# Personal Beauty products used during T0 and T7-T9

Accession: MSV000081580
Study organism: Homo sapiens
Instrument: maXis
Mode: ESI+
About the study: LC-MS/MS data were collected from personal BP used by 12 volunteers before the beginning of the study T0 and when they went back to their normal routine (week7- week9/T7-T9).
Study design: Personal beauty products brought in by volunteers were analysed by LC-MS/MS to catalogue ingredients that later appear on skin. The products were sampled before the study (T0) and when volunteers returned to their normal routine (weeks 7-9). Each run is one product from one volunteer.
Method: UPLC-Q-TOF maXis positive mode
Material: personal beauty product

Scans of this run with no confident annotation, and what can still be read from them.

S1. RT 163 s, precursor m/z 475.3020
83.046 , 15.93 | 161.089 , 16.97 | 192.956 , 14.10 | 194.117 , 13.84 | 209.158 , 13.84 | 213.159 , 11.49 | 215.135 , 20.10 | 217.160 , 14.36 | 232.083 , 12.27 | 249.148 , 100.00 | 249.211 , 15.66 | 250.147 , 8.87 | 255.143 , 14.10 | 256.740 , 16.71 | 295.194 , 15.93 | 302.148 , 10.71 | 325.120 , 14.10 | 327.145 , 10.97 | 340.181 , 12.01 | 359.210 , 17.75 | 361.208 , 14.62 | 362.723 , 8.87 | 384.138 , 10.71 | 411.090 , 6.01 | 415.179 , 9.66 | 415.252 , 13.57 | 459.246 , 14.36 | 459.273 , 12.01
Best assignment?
Best ion formula, uncertain: C26H44NaO6+. Another ion of the same compound would help confirm this. Some main peaks are unassigned, so the spectrum may be mixed.

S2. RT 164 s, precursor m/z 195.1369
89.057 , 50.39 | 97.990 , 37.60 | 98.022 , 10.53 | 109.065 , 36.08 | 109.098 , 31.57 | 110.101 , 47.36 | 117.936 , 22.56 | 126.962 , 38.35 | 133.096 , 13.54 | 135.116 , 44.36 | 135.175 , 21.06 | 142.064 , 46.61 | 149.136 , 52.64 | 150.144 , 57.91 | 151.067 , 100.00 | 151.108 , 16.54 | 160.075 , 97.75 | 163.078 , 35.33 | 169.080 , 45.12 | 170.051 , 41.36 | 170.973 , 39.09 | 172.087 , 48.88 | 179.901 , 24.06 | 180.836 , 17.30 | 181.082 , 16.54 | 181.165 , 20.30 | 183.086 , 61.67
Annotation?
Best ion formula, uncertain: C12H19O2+. This scan alone may not settle the call. Some main peaks are unassigned, so the spectrum may be mixed.

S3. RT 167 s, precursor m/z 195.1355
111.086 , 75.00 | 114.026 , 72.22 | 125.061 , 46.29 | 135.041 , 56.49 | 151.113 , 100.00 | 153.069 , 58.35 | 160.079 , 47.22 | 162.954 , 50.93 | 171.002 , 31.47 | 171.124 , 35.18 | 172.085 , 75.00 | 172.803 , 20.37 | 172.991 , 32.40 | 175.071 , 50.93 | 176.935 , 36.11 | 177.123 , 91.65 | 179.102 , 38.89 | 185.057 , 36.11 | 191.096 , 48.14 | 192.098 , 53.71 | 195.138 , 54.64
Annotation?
Unknown.

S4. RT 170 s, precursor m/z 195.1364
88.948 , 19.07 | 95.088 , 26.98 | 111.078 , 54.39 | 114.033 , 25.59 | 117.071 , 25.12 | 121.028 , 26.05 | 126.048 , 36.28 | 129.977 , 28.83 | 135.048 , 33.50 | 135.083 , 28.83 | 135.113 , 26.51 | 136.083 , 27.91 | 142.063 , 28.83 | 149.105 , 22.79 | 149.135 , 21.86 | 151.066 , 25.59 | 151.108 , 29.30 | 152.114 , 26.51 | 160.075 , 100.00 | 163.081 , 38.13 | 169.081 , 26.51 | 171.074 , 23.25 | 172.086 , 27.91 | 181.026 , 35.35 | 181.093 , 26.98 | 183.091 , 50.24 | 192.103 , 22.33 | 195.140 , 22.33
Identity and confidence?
Best ion formula, uncertain: C12H19O2+. The call may need more than this one scan. Some main peaks are unassigned, so the spectrum may be mixed.

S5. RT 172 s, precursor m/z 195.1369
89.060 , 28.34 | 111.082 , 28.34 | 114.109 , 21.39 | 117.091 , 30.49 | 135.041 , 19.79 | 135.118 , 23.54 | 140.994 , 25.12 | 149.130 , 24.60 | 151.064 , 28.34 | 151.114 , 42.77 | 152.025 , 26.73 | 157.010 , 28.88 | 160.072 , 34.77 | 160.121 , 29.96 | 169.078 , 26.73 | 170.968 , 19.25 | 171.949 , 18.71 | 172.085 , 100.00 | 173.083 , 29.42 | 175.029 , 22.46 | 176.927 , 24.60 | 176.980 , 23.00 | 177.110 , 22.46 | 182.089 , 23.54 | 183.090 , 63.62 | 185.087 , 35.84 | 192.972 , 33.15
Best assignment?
Best ion formula, uncertain: C12H19O2+. Possibly formed in the source. Some main peaks are unassigned, so the spectrum may be mixed.

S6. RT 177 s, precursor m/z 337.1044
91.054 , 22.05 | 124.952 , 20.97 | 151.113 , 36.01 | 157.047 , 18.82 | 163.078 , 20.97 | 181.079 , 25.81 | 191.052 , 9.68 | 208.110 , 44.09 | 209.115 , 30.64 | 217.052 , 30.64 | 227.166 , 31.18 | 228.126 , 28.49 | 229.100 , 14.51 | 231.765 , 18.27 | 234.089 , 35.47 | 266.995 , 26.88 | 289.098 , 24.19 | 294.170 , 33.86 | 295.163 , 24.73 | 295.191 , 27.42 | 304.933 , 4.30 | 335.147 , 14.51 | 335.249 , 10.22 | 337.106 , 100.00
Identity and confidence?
Low-mass fragments fit 151.113 C10H15O+, 91.054 C7H7+. Possible markers: 91.054 (benzyl or tropylium).

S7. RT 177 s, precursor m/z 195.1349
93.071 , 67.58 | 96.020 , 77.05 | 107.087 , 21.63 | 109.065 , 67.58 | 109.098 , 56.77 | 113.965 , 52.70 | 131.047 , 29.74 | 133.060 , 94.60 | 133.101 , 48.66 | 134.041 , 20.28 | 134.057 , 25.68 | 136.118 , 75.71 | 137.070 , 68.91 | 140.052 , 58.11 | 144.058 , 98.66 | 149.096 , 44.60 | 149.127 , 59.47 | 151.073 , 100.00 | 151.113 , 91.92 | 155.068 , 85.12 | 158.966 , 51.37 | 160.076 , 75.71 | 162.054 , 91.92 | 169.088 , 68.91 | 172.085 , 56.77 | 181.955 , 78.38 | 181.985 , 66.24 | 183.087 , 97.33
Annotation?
Unassigned.

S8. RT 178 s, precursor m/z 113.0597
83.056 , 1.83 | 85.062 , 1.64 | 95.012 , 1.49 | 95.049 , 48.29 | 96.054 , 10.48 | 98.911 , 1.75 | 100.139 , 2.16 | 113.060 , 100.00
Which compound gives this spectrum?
Likely formula C6H8O2 ([M+H]+, ion C6H9O2+). This scan alone may not settle the call.
Annotated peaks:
95.049 = C6H7O+ (loss of H2O)
113.060 = C6H9O2+ (precursor)
Structure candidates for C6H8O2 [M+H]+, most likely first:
Parasorbic acid, CC1CC=CC(=O)O1 0.22
1,2-Dihydrocatechol, OC1C=CC=CC1O 0.04
not listed 0.74

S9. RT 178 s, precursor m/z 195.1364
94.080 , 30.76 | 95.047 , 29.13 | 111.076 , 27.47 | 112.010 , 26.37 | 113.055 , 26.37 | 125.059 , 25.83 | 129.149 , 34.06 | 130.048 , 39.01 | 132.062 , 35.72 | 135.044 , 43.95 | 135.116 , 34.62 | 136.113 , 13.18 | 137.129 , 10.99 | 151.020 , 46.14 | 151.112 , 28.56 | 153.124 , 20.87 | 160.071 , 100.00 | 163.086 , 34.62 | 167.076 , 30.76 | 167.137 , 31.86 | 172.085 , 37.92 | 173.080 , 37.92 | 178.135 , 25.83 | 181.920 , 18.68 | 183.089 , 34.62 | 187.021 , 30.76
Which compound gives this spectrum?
Mass differences fit C2H2O to 153.124. Low-mass fragments fit 136.113 C9H14N+.

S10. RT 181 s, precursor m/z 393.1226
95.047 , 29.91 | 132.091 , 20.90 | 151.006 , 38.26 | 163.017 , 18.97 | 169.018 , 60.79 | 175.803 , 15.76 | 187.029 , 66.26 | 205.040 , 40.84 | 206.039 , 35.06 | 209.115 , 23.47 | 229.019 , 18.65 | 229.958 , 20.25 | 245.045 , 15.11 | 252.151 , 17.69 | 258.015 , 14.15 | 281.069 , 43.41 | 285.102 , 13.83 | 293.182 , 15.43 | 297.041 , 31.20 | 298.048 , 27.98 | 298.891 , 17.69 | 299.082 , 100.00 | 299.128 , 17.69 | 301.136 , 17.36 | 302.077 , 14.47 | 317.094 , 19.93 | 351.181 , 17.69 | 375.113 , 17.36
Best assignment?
Mass differences fit H2O to 375.113. Formula candidates: C17H21N4O5S+ 0.33.

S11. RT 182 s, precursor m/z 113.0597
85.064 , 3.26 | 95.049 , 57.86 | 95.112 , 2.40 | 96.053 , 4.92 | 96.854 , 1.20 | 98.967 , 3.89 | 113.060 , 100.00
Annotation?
Best ion formula, uncertain: C6H9O2+.
Annotated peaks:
85.064 = C5H9O+ (loss of CO)
95.049 = C6H7O+ (loss of H2O)
113.060 = C6H9O2+ (precursor)

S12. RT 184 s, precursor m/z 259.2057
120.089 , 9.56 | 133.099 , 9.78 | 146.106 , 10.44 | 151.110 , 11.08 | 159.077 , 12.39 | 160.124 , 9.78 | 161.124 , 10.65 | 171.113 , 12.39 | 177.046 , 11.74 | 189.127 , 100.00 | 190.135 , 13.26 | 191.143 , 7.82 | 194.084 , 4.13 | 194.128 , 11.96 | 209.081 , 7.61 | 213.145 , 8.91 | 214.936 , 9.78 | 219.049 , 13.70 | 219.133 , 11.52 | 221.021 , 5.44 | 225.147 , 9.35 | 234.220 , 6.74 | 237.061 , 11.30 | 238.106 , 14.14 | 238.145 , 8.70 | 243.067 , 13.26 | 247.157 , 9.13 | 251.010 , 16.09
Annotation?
Best ion formula, uncertain: C18H27O+. Some main peaks are unassigned, so the spectrum may be mixed.

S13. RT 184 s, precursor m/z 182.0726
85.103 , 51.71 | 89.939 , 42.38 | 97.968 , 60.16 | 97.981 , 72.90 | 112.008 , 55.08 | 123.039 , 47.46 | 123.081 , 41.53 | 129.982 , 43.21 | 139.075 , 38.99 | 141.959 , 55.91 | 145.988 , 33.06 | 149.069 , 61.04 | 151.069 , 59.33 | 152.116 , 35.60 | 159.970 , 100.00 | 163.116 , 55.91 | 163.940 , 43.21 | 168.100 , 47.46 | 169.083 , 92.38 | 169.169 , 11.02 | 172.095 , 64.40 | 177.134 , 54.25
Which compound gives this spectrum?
Unknown.

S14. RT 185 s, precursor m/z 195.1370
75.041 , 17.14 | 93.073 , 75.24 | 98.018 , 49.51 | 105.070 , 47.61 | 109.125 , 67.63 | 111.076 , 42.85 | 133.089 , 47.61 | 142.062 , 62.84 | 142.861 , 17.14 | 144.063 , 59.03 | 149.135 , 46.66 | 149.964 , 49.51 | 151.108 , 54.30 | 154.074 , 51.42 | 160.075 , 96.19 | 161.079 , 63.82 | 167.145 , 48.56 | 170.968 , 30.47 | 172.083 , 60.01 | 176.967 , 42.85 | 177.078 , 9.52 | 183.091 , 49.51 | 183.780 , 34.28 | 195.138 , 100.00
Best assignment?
Best ion formula, uncertain: C12H19O2+. Possibly formed in the source. Some main peaks are unassigned, so the spectrum may be mixed.

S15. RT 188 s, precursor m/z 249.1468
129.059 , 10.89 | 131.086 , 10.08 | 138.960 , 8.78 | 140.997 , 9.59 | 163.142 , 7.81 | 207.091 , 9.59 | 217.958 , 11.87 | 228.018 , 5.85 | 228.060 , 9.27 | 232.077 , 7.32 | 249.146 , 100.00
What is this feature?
Ion formula C13H22NaO3+; adduct and structure open. Another ion of the same compound would help confirm this.

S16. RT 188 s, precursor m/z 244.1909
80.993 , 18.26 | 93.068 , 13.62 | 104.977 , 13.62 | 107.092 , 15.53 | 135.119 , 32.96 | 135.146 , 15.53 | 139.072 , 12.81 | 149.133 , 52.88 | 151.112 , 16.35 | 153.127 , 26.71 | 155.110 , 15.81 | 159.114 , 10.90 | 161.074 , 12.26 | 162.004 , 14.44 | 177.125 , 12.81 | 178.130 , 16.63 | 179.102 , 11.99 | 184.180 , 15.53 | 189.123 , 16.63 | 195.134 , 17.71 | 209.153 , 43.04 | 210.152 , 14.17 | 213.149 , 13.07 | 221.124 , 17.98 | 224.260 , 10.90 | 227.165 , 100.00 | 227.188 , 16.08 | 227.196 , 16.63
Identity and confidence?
Ion formula C13H26NO3+; adduct and structure open. Some main peaks are unassigned, so the spectrum may be mixed.

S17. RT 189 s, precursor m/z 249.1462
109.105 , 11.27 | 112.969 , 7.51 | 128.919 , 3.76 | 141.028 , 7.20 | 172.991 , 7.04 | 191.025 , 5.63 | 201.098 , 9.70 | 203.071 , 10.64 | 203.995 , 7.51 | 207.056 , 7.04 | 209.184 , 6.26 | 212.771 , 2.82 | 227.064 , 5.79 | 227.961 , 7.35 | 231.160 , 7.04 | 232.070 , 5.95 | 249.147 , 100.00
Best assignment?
Ion formula C13H22NaO3+; adduct and structure open. Another ion of the same compound would help confirm this.

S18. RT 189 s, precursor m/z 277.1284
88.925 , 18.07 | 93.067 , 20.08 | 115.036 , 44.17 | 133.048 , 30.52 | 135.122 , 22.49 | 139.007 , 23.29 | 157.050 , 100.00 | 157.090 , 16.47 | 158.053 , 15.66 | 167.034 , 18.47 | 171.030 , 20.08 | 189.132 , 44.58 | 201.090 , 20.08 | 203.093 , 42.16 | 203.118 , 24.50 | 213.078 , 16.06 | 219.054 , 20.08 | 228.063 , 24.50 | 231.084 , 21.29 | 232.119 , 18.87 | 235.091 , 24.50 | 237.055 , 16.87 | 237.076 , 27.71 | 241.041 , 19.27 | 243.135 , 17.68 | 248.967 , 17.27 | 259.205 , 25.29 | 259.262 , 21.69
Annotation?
Tentatively Triethyl citrate, CCOC(=O)CC(O)(CC(=O)OCC)C(=O)OCC (C12H20O7, [M+H]+). Some main peaks are unassigned, so the spectrum may be mixed.

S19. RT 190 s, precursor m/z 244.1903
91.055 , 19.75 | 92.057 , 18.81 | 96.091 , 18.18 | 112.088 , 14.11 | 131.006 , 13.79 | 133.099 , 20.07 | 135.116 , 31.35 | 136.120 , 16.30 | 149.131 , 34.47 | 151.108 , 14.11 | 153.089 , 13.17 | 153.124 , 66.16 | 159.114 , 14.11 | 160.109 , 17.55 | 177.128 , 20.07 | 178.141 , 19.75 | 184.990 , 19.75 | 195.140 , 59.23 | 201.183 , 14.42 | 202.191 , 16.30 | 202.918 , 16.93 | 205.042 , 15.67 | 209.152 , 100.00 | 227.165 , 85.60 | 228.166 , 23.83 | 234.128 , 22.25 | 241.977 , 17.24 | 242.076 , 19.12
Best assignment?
Ion formula C13H26NO3+; adduct and structure open. Some main peaks are unassigned, so the spectrum may be mixed.
